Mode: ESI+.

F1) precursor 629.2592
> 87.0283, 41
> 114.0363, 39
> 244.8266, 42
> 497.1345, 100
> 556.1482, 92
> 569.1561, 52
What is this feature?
Best ion formula, uncertain: C34H37N4O8+. Another ion of the same compound would help confirm this. Some main peaks are unassigned, so the spectrum may be mixed. tR 0.9 min. Energy setting: 50.

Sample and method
Source: Homo sapiens (uninfected)
Acquired on: Thermo Orbitrap Exploris 240
Health: uninfected
Material: red blood cells
Time: 12 h
Treatment: vehicle (DMSO)
Sample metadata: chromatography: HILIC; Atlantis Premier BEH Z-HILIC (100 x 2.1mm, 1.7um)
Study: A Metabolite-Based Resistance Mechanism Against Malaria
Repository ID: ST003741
